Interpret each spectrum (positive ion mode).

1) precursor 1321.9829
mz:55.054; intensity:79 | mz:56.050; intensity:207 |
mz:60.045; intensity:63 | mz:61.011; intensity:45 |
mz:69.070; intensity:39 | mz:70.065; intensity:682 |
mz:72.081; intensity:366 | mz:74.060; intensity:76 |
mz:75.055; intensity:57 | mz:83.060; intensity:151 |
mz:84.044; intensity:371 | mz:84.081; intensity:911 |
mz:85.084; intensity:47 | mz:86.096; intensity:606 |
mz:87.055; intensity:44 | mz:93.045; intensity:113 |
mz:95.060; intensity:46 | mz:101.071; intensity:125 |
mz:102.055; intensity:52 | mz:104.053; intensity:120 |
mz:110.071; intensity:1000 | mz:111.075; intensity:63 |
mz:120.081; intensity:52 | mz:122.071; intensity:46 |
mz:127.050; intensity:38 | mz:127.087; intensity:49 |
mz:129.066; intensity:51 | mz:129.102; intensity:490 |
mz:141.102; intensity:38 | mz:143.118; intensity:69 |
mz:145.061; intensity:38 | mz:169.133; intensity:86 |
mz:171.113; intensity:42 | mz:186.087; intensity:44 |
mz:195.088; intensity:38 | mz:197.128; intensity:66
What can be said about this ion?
Fragments with one fitting formula: 169.133 C9H17N2O+, 143.118 C7H15N2O+, 129.066 C5H9N2O2+, 110.071 C5H8N3+, 102.055 C4H8NO2+, 101.071 C4H9N2O+, 93.045 C5H5N2+, 86.096 C5H12N+, 84.081 C5H10N+, 84.044 C4H6NO+, 83.060 C4H7N2+, 75.055 C2H7N2O+, 74.060 C3H8NO+, 72.081 C4H10N+, 70.065 C4H8N+, 60.045 C2H6NO+, 56.050 C3H6N+, 55.054 C4H7+. No confident formula. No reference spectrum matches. Retention time: 4.1 min.

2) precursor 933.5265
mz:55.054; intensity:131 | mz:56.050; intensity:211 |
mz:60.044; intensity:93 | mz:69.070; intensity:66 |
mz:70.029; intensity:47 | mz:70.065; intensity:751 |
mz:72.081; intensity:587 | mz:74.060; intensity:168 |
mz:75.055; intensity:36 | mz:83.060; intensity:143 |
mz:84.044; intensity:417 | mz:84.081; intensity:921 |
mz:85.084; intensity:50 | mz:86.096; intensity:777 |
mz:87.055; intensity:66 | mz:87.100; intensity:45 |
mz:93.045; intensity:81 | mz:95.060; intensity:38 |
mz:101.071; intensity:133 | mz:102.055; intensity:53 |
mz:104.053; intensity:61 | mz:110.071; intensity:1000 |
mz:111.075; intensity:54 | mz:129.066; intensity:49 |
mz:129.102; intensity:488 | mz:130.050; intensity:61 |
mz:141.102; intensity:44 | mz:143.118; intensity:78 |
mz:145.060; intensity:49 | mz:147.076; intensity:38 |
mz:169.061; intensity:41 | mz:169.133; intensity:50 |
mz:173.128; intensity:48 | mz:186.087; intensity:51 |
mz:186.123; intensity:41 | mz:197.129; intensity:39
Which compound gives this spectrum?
Fragments with one fitting formula: 143.118 C7H15N2O+, 130.050 C5H8NO3+, 110.071 C5H8N3+, 102.055 C4H8NO2+, 101.071 C4H9N2O+, 93.045 C5H5N2+, 87.055 C3H7N2O+, 86.096 C5H12N+, 84.081 C5H10N+, 84.044 C4H6NO+, 83.060 C4H7N2+, 74.060 C3H8NO+, 72.081 C4H10N+, 70.065 C4H8N+, 69.070 C5H9+, 60.044 C2H6NO+, 56.050 C3H6N+, 55.054 C4H7+. No confident formula. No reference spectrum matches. Retention time: 4.1 min.

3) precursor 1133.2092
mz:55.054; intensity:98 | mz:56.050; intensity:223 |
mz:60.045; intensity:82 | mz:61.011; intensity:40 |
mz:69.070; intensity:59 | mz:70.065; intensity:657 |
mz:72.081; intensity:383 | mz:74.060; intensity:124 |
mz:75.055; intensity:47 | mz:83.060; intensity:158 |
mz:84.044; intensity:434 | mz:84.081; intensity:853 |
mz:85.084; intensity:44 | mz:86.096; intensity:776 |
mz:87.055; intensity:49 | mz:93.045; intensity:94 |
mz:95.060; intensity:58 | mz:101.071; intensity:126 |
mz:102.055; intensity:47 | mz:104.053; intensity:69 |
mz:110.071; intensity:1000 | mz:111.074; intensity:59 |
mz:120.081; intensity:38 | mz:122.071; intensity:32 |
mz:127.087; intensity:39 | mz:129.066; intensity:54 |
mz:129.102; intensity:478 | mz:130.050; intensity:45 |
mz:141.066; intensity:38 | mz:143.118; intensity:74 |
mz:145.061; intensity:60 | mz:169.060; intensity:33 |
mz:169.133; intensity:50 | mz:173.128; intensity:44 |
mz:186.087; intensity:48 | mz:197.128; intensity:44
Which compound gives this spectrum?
Fragments with one fitting formula: 169.133 C9H17N2O+, 145.061 C5H9N2O3+, 143.118 C7H15N2O+, 129.066 C5H9N2O2+, 110.071 C5H8N3+, 101.071 C4H9N2O+, 95.060 C5H7N2+, 93.045 C5H5N2+, 86.096 C5H12N+, 84.081 C5H10N+, 84.044 C4H6NO+, 83.060 C4H7N2+, 74.060 C3H8NO+, 72.081 C4H10N+, 70.065 C4H8N+, 69.070 C5H9+, 60.045 C2H6NO+, 56.050 C3H6N+, 55.054 C4H7+. No confident formula. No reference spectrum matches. Retention time: 4.2 min.

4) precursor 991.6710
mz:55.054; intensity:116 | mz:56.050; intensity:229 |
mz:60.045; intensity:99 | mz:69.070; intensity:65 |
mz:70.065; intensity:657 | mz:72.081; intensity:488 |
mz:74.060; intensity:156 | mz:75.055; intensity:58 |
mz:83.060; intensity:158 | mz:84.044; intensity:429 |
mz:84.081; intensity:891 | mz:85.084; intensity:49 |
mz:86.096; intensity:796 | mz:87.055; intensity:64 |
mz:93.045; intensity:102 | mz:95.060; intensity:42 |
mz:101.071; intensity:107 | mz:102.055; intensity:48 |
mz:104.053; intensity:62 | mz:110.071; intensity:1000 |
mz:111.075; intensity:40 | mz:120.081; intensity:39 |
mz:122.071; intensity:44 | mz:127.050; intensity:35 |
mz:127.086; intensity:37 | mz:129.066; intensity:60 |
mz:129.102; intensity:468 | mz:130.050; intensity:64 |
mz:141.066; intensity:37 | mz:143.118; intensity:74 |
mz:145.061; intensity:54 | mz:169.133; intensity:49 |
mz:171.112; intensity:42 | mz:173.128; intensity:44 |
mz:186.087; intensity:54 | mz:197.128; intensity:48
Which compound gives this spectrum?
Tentative composition C48H101N2O14P2+. The call may need more than this one scan. Estimated probability 0.72. Retention time: 4.2 min.
Peaks:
- 197.128 C10H17N2O2+
- 173.128 C8H17N2O2+
- 171.112 C8H15N2O2+
- 169.133 C9H17N2O+
- 145.061 C5H9N2O3+
- 143.118 C7H15N2O+
- 130.050 C5H8NO3+
- 129.066 C5H9N2O2+
- 102.055 C4H8NO2+
- 101.071 C4H9N2O+
- 95.060 C5H7N2+
- 93.045 C5H5N2+
- 87.055 C3H7N2O+
- 86.096 C5H12N+
- 84.081 C5H10N+
- 84.044 C4H6NO+
- 83.060 C4H7N2+
- 75.055 C2H7N2O+
- 74.060 C3H8NO+
- 72.081 C4H10N+
- 70.065 C4H8N+
- 69.070 C5H9+
- 60.045 C2H6NO+
- 56.050 C3H6N+
- 55.054 C4H7+

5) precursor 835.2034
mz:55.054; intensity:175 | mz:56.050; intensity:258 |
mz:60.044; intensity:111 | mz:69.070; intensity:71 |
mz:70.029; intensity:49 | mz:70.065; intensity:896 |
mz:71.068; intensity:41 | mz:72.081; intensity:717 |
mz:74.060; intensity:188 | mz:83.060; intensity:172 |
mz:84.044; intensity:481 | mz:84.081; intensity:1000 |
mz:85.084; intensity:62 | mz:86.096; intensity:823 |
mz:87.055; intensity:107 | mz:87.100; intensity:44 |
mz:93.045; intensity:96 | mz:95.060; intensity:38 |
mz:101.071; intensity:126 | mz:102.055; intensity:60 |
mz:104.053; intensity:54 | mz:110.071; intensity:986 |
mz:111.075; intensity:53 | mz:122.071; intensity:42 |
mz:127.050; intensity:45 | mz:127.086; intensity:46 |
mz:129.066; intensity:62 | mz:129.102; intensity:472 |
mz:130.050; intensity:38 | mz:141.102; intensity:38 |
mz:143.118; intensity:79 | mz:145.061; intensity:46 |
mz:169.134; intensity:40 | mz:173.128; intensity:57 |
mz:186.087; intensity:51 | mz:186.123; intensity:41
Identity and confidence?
Fragments with one fitting formula: 143.118 C7H15N2O+, 129.066 C5H9N2O2+, 110.071 C5H8N3+, 102.055 C4H8NO2+, 101.071 C4H9N2O+, 93.045 C5H5N2+, 87.055 C3H7N2O+, 86.096 C5H12N+, 84.081 C5H10N+, 84.044 C4H6NO+, 83.060 C4H7N2+, 74.060 C3H8NO+, 72.081 C4H10N+, 70.065 C4H8N+, 69.070 C5H9+, 60.044 C2H6NO+, 56.050 C3H6N+, 55.054 C4H7+. No confident formula. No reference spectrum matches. Retention time: 4.2 min.

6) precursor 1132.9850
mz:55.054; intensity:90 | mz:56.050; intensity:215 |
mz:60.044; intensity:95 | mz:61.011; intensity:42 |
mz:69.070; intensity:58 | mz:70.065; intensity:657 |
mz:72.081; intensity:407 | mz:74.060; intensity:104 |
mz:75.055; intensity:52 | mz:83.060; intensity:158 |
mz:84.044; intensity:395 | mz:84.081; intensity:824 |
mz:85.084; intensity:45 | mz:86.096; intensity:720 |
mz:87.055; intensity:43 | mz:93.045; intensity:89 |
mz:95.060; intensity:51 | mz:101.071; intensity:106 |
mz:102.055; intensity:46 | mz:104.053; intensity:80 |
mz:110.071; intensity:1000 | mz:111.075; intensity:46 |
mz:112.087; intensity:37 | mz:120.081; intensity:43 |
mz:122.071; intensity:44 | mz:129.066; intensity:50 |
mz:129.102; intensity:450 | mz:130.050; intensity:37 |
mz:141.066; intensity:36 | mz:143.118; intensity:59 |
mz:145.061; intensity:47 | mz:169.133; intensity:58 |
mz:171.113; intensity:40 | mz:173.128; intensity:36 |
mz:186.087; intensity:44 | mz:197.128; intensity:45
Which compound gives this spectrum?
Fragments with one fitting formula: 169.133 C9H17N2O+, 143.118 C7H15N2O+, 110.071 C5H8N3+, 101.071 C4H9N2O+, 95.060 C5H7N2+, 93.045 C5H5N2+, 86.096 C5H12N+, 84.081 C5H10N+, 84.044 C4H6NO+, 83.060 C4H7N2+, 75.055 C2H7N2O+, 74.060 C3H8NO+, 72.081 C4H10N+, 70.065 C4H8N+, 69.070 C5H9+, 60.044 C2H6NO+, 56.050 C3H6N+, 55.054 C4H7+. No confident formula. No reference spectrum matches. Retention time: 4.1 min.

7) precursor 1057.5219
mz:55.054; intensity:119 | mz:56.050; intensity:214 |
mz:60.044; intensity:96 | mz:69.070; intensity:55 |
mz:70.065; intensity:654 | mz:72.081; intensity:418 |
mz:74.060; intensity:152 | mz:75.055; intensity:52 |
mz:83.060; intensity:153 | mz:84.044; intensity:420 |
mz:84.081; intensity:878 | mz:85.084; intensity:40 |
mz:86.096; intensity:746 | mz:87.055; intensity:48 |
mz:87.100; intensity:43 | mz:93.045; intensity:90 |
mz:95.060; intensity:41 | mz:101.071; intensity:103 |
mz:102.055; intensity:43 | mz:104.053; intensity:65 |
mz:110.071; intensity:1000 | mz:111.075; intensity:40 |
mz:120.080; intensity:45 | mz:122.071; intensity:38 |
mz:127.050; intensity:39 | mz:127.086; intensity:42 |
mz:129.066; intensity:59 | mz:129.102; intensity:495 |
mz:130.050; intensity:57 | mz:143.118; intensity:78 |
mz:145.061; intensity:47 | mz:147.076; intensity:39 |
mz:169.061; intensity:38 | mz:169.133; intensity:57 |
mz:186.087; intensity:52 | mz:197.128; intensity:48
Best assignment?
Fragments with one fitting formula: 169.133 C9H17N2O+, 143.118 C7H15N2O+, 130.050 C5H8NO3+, 129.066 C5H9N2O2+, 110.071 C5H8N3+, 101.071 C4H9N2O+, 93.045 C5H5N2+, 86.096 C5H12N+, 84.081 C5H10N+, 84.044 C4H6NO+, 83.060 C4H7N2+, 75.055 C2H7N2O+, 74.060 C3H8NO+, 72.081 C4H10N+, 70.065 C4H8N+, 69.070 C5H9+, 60.044 C2H6NO+, 56.050 C3H6N+, 55.054 C4H7+. No confident formula. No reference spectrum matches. Retention time: 4.2 min.

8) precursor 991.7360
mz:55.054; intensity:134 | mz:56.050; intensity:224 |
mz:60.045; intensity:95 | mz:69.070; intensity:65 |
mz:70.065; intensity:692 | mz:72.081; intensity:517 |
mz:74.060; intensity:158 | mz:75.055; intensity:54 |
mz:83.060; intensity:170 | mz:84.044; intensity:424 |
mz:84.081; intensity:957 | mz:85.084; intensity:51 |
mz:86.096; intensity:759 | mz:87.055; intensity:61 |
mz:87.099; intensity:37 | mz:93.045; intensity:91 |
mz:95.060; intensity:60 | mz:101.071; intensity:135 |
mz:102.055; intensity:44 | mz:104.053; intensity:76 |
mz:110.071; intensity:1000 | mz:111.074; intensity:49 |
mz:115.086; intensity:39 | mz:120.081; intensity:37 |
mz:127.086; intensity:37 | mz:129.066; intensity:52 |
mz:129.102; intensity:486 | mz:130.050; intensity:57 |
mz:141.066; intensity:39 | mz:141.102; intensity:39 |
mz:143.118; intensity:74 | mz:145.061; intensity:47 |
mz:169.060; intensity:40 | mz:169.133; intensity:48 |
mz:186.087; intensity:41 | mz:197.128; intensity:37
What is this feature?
Fragments with one fitting formula: 143.118 C7H15N2O+, 130.050 C5H8NO3+, 129.066 C5H9N2O2+, 110.071 C5H8N3+, 101.071 C4H9N2O+, 95.060 C5H7N2+, 93.045 C5H5N2+, 87.055 C3H7N2O+, 86.096 C5H12N+, 84.081 C5H10N+, 84.044 C4H6NO+, 83.060 C4H7N2+, 75.055 C2H7N2O+, 74.060 C3H8NO+, 72.081 C4H10N+, 70.065 C4H8N+, 69.070 C5H9+, 60.045 C2H6NO+, 56.050 C3H6N+, 55.054 C4H7+. No confident formula. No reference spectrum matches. Retention time: 4.2 min.

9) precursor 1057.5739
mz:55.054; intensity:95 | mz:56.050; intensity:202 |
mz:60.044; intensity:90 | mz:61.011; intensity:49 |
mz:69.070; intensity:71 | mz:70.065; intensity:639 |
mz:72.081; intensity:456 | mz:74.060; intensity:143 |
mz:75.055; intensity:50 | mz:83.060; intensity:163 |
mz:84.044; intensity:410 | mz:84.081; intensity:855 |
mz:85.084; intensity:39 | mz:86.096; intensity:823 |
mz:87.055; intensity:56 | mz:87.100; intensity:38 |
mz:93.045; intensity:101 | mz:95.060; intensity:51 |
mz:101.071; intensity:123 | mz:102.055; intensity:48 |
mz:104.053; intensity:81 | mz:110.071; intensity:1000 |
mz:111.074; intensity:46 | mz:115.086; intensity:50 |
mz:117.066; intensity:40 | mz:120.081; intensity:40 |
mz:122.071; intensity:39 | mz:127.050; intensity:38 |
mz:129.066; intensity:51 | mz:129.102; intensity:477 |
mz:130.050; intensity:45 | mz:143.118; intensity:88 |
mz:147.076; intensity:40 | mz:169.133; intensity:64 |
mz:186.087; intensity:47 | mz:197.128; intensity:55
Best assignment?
Fragments with one fitting formula: 143.118 C7H15N2O+, 129.066 C5H9N2O2+, 115.086 C5H11N2O+, 110.071 C5H8N3+, 101.071 C4H9N2O+, 95.060 C5H7N2+, 93.045 C5H5N2+, 87.055 C3H7N2O+, 86.096 C5H12N+, 84.081 C5H10N+, 84.044 C4H6NO+, 83.060 C4H7N2+, 75.055 C2H7N2O+, 74.060 C3H8NO+, 72.081 C4H10N+, 70.065 C4H8N+, 69.070 C5H9+, 60.044 C2H6NO+, 56.050 C3H6N+, 55.054 C4H7+. No confident formula. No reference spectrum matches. Retention time: 4.1 min.

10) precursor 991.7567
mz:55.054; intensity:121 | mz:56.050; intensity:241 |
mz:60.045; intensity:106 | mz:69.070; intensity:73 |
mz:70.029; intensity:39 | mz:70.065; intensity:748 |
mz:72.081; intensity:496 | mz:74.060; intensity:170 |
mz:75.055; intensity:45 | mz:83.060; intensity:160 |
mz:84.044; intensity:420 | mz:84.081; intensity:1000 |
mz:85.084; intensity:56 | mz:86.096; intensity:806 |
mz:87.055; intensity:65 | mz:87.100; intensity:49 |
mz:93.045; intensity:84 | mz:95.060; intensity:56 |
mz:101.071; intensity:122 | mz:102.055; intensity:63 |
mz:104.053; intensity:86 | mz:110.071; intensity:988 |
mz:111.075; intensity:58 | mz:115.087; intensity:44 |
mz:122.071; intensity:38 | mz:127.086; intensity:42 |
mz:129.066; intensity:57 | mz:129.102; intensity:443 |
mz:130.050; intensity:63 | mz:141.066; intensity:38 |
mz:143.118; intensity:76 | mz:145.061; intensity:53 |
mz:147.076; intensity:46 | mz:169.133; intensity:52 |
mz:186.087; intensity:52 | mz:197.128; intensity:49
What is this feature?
Fragments with one fitting formula: 145.061 C5H9N2O3+, 143.118 C7H15N2O+, 130.050 C5H8NO3+, 129.066 C5H9N2O2+, 110.071 C5H8N3+, 102.055 C4H8NO2+, 101.071 C4H9N2O+, 95.060 C5H7N2+, 93.045 C5H5N2+, 87.055 C3H7N2O+, 86.096 C5H12N+, 84.081 C5H10N+, 84.044 C4H6NO+, 83.060 C4H7N2+, 74.060 C3H8NO+, 72.081 C4H10N+, 70.065 C4H8N+, 69.070 C5H9+, 60.045 C2H6NO+, 56.050 C3H6N+, 55.054 C4H7+. No confident formula. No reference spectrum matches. Retention time: 4.1 min.

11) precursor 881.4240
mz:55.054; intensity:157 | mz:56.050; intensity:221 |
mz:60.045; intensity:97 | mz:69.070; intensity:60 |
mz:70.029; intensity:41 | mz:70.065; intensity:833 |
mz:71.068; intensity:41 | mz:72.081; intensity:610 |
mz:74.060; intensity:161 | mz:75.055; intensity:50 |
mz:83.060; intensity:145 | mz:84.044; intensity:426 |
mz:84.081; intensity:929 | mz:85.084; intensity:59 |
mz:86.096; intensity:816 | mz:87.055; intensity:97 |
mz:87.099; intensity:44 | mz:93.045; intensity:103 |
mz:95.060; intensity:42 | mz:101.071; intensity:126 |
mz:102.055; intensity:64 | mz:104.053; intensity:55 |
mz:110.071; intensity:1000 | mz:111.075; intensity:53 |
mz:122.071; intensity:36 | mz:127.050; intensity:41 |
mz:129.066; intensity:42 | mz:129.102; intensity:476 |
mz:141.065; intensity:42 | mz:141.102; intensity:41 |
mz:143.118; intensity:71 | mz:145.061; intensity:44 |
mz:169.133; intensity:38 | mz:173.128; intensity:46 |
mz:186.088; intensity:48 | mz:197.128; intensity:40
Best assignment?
Fragments with one fitting formula: 143.118 C7H15N2O+, 110.071 C5H8N3+, 102.055 C4H8NO2+, 101.071 C4H9N2O+, 93.045 C5H5N2+, 87.055 C3H7N2O+, 86.096 C5H12N+, 84.081 C5H10N+, 84.044 C4H6NO+, 83.060 C4H7N2+, 75.055 C2H7N2O+, 74.060 C3H8NO+, 72.081 C4H10N+, 70.065 C4H8N+, 69.070 C5H9+, 60.045 C2H6NO+, 56.050 C3H6N+, 55.054 C4H7+. No confident formula. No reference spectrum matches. Retention time: 4.1 min.

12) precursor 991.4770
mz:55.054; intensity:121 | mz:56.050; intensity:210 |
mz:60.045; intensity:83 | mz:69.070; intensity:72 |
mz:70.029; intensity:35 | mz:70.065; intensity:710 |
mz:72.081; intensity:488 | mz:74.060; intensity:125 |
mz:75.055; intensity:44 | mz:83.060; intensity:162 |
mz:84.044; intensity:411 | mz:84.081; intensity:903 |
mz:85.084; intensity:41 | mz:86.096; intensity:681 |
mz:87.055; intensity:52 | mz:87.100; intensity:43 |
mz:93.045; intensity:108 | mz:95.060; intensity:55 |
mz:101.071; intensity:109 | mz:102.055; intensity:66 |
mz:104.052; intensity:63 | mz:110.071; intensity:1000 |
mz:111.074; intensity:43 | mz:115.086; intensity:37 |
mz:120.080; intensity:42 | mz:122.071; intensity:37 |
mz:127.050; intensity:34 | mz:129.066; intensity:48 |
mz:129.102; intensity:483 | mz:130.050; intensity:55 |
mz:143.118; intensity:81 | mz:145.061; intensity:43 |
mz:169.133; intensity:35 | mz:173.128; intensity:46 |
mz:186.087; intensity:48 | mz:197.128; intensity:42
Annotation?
Ion C54H67N6O12+, likely [2M+H]+ of C27H33N3O6; structure open. This ion alone may not settle the call. Estimated probability 0.74. Retention time: 4.1 min.
Peaks:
- 197.128 C10H17N2O2+
- 186.087 C7H12N3O3+
- 173.128 C8H17N2O2+
- 145.061 C5H9N2O3+
- 143.118 C7H15N2O+
- 130.050 C5H8NO3+
- 129.066 C5H9N2O2+
- 110.071 C5H8N3+
- 102.055 C4H8NO2+
- 101.071 C4H9N2O+
- 95.060 C5H7N2+
- 93.045 C5H5N2+
- 87.055 C3H7N2O+
- 86.096 C5H12N+
- 84.081 C5H10N+
- 84.044 C4H6NO+
- 83.060 C4H7N2+
- 75.055 C2H7N2O+
- 74.060 C3H8NO+
- 72.081 C4H10N+
- 70.065 C4H8N+
- 69.070 C5H9+
- 60.045 C2H6NO+
- 56.050 C3H6N+
- 55.054 C4H7+

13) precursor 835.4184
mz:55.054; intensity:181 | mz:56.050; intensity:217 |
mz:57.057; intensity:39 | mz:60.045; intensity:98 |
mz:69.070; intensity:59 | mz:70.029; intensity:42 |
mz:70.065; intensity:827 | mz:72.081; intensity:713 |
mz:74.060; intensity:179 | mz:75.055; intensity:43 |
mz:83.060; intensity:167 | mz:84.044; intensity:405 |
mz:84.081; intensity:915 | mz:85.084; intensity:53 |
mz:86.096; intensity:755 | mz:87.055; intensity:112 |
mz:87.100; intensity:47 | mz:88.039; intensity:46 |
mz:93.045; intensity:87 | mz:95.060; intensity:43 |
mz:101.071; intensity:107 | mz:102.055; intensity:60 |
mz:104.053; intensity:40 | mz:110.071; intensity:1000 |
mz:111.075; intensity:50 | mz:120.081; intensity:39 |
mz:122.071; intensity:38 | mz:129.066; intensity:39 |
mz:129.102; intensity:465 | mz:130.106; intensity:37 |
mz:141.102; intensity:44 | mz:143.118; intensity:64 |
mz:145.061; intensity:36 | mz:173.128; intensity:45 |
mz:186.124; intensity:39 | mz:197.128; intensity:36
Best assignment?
Fragments with one fitting formula: 143.118 C7H15N2O+, 110.071 C5H8N3+, 102.055 C4H8NO2+, 101.071 C4H9N2O+, 93.045 C5H5N2+, 87.055 C3H7N2O+, 86.096 C5H12N+, 84.081 C5H10N+, 84.044 C4H6NO+, 83.060 C4H7N2+, 74.060 C3H8NO+, 72.081 C4H10N+, 70.065 C4H8N+, 69.070 C5H9+, 60.045 C2H6NO+, 56.050 C3H6N+, 55.054 C4H7+. No confident formula. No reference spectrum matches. Retention time: 4.2 min.

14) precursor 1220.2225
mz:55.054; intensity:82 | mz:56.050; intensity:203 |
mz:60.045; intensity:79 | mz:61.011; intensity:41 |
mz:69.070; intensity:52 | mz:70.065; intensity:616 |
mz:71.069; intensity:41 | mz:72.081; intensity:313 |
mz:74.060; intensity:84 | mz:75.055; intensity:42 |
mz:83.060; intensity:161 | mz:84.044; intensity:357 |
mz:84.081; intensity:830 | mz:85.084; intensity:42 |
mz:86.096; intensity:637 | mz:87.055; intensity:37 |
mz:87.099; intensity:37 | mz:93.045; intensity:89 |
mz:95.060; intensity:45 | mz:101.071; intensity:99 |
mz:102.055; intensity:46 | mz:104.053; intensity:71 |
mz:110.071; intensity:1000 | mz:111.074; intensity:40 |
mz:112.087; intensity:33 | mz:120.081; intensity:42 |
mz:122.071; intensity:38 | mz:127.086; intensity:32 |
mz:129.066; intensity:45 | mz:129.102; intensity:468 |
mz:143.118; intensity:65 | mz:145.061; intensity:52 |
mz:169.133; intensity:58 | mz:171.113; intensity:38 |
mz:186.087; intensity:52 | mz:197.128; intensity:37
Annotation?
Fragments with one fitting formula: 169.133 C9H17N2O+, 145.061 C5H9N2O3+, 143.118 C7H15N2O+, 110.071 C5H8N3+, 101.071 C4H9N2O+, 93.045 C5H5N2+, 86.096 C5H12N+, 84.081 C5H10N+, 84.044 C4H6NO+, 83.060 C4H7N2+, 74.060 C3H8NO+, 72.081 C4H10N+, 70.065 C4H8N+, 69.070 C5H9+, 60.045 C2H6NO+, 56.050 C3H6N+, 55.054 C4H7+. No confident formula. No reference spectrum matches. Retention time: 4.1 min.

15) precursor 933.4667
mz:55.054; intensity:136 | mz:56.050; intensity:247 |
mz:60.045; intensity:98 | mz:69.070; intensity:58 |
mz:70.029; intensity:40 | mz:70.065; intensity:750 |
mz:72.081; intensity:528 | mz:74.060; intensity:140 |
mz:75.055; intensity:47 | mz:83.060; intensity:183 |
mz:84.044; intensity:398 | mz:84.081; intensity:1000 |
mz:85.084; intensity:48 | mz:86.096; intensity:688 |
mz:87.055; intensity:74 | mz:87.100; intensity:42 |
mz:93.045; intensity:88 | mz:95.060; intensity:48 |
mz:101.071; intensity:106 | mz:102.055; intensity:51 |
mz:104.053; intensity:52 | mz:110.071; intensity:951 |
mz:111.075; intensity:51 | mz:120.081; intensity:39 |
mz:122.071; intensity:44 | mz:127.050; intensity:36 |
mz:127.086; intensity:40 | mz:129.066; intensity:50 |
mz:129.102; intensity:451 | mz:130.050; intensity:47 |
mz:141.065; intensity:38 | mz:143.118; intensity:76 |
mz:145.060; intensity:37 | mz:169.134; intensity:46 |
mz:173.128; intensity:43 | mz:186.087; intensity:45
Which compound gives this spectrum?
Fragments with one fitting formula: 143.118 C7H15N2O+, 129.066 C5H9N2O2+, 110.071 C5H8N3+, 102.055 C4H8NO2+, 101.071 C4H9N2O+, 93.045 C5H5N2+, 87.055 C3H7N2O+, 86.096 C5H12N+, 84.081 C5H10N+, 84.044 C4H6NO+, 83.060 C4H7N2+, 74.060 C3H8NO+, 72.081 C4H10N+, 70.065 C4H8N+, 69.070 C5H9+, 60.045 C2H6NO+, 56.050 C3H6N+, 55.054 C4H7+. No confident formula. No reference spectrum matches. Retention time: 4.1 min.

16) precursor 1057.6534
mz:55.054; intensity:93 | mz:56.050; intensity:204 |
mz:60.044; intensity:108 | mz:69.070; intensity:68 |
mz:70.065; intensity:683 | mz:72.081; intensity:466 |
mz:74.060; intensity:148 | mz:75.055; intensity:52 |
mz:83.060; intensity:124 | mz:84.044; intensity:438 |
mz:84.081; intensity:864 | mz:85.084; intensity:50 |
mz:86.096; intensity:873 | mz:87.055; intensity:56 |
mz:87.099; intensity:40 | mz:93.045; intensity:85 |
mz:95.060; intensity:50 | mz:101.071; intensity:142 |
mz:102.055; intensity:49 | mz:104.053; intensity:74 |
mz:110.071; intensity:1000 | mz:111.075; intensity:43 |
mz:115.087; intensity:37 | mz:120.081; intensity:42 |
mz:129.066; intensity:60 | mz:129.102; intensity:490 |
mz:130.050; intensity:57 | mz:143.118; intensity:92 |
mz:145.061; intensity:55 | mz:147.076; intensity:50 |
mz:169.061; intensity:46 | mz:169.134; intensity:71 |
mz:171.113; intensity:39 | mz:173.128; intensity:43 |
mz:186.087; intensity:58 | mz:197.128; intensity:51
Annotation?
Fragments with one fitting formula: 169.134 C9H17N2O+, 147.076 C5H11N2O3+, 145.061 C5H9N2O3+, 143.118 C7H15N2O+, 130.050 C5H8NO3+, 129.066 C5H9N2O2+, 110.071 C5H8N3+, 101.071 C4H9N2O+, 93.045 C5H5N2+, 87.055 C3H7N2O+, 86.096 C5H12N+, 84.081 C5H10N+, 84.044 C4H6NO+, 83.060 C4H7N2+, 75.055 C2H7N2O+, 74.060 C3H8NO+, 72.081 C4H10N+, 70.065 C4H8N+, 69.070 C5H9+, 60.044 C2H6NO+, 56.050 C3H6N+, 55.054 C4H7+. No confident formula. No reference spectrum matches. Retention time: 4.2 min.

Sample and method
Sample origin: Mus musculus
MS platform: Q Exactive
Sample: material: liver; extract: 70% methanol
Project: BAAT knockout mouse metabolome
MassIVE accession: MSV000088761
